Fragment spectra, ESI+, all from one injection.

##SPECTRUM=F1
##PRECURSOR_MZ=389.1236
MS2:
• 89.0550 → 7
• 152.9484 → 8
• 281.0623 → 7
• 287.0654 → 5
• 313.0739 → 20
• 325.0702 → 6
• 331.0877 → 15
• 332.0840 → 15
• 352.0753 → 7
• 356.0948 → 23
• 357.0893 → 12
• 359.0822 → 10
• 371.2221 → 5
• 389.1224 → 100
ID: Composition C20H21O8+; not identified further. A better scan would help confirm this. Retention 5.9 min.

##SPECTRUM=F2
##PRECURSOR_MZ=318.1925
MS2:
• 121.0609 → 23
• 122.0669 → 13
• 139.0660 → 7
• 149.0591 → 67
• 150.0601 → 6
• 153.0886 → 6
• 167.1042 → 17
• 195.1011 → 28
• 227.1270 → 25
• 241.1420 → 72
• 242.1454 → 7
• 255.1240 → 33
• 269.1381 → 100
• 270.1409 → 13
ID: C15H28NO6+; most likely C15H24O6 as [M+NH4]+. No structure assigned. A better scan would help confirm this. Estimated probability 0.91. Retention 5.9 min.
Annotated peaks: m/z 149.0591 C9H9O2+; m/z 227.1270 C12H19O4+ (loss of C3H9NO2); m/z 241.1420 C13H21O4+ (loss of C2H7NO2); m/z 255.1240 C13H19O5+ (loss of C2H9NO); m/z 269.1381 C14H21O5+ (loss of CH7NO)

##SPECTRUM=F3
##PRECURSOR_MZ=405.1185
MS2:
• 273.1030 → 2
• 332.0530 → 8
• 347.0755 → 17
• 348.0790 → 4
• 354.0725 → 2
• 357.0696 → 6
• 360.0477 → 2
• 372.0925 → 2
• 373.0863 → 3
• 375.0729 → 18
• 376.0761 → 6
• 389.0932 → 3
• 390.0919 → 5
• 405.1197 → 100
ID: C20H21O9+; most likely C20H20O9 as [M+H]+. No structure assigned. Estimated probability 0.84. Retention 5.9 min.
Annotated peaks: m/z 347.0755 C17H15O8+ (loss of C3H6O); m/z 375.0729 C18H15O9+ (loss of C2H6); m/z 405.1197 C20H21O9+ precursor
Ranked candidates for C20H20O9 [M+H]+: 5,4'-Dihydroxy-3,6,7,8,3'-pentamethoxyflavone, COc1cc(-c2oc3c(OC)c(OC)c(OC)c(O)c3c(=O)c2OC)ccc1O: 0.14; 5,3'-dihydroxy-3,6,7,8,4'-pentamethoxyflavone, COc1ccc(-c2oc3c(OC)c(OC)c(OC)c(O)c3c(=O)c2OC)cc1O: 0.13; COc1ccc(-c2oc3c(OC)c(OC)c(O)c(O)c3c(=O)c2OC)cc1OC: 0.06; COc1cc(-c2oc3c(OC)c(OC)c(O)c(OC)c3c(=O)c2OC)ccc1O: 0.04; COc1cc(-c2oc3c(OC)c(OC)c(OC)c(OC)c3c(=O)c2O)ccc1O: 0.03; not listed: 0.60

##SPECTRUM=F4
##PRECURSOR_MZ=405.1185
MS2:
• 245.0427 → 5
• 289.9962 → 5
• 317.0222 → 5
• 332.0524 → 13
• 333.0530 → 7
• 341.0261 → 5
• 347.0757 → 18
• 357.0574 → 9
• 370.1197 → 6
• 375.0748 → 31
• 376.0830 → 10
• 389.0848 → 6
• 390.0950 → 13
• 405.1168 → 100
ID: C20H21O9+; most likely C20H20O9 as [M+H]+. No structure assigned. Retention 6.0 min.

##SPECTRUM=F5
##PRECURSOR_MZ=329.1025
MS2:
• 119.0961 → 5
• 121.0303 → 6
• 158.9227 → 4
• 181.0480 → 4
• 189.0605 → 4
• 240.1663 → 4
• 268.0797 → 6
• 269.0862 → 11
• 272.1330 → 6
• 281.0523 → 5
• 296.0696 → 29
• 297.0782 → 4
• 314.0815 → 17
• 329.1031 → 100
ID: C18H17O6+; most likely C18H16O6 as [M+H]+. No structure assigned. Retention 6.1 min.

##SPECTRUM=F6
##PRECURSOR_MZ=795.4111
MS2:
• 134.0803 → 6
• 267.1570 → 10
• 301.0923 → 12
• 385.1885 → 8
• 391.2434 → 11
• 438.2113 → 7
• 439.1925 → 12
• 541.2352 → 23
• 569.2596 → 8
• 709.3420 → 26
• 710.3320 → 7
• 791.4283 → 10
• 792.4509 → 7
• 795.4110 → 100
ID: Fragments with one fitting formula: 134.0803 C5H12NO3+. Formula: undetermined. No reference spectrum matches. Retention 6.2 min.

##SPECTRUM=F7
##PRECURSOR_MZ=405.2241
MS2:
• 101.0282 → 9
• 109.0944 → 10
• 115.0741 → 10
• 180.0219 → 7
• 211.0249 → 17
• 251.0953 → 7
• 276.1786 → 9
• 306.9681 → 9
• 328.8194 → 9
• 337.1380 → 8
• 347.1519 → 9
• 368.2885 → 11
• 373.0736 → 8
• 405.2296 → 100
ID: Losses from the precursor: C5H7NO3 to 276.1786. Formula: undetermined. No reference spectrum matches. Retention 6.2 min.

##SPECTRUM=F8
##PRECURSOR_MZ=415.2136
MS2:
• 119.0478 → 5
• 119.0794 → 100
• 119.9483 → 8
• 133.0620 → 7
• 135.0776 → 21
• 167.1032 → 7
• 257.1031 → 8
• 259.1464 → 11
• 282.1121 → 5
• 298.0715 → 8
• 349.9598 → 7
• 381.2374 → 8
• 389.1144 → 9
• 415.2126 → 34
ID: Tentative composition C24H31O6+. A better scan would help confirm this. Much of the strong signal is not assigned to this ion. Retention 6.3 min.

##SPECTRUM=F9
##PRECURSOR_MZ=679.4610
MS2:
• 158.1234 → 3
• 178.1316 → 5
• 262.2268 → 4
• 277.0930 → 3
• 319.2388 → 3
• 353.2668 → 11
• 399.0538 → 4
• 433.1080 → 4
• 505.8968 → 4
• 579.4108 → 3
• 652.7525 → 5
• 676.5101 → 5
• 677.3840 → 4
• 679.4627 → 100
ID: Tentative composition C33H68NaO12+. Another ion of the same compound would help confirm this. Retention 6.3 min.

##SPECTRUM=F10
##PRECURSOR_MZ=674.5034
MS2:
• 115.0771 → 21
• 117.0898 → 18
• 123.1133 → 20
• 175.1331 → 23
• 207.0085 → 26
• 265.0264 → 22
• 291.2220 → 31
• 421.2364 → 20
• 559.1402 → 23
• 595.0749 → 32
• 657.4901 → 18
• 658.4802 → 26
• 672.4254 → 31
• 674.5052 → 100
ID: Composition C33H72NO12+; not identified further. Another ion of the same compound would help confirm this. Much of the strong signal is not assigned to this ion. Retention 6.3 min.

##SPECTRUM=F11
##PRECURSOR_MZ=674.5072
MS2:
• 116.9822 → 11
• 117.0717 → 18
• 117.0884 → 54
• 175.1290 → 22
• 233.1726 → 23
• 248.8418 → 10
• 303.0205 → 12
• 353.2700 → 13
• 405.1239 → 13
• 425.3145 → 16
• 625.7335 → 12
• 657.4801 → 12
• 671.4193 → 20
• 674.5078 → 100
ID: Composition C33H72NO12+; not identified further. Another ion of the same compound would help confirm this. Retention 6.3 min.

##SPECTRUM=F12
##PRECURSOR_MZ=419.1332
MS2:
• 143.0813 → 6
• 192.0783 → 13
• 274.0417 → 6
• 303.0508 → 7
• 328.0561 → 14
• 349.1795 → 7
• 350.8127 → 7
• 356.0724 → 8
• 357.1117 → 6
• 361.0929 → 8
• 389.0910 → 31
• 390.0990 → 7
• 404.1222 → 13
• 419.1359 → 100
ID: Composition C21H23O9+; not identified further. A better scan would help confirm this. Retention 6.3 min.

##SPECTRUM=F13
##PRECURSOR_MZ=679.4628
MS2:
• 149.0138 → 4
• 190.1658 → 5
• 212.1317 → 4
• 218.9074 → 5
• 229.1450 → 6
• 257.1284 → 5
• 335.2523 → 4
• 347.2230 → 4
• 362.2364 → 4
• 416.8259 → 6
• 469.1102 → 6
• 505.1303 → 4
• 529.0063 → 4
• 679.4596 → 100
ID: Tentative composition C33H68NaO12+. Another ion of the same compound would help confirm this. Retention 6.4 min.

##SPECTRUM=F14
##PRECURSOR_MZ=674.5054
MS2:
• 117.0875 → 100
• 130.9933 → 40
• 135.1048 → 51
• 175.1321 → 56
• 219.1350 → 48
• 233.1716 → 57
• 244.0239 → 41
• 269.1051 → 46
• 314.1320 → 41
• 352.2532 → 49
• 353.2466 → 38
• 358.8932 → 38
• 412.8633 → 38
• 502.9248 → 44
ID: Composition C33H72NO12+; not identified further. Another ion of the same compound would help confirm this. Retention 6.4 min.

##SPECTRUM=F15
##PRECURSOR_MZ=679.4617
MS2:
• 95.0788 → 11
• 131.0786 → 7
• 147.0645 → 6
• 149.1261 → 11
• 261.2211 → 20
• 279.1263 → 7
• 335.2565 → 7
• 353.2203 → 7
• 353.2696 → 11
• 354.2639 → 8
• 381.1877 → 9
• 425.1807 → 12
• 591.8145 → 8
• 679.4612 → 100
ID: Tentative composition C33H68NaO12+. Another ion of the same compound would help confirm this. Retention 6.4 min.

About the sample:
Species: Citrus sinensis
MS platform: maXis 4G
Run details: material: leaf; extract: ethanol (100%)
Study: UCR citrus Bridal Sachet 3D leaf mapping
Tags: citrus, orange, HLB, greening, leaf
MassIVE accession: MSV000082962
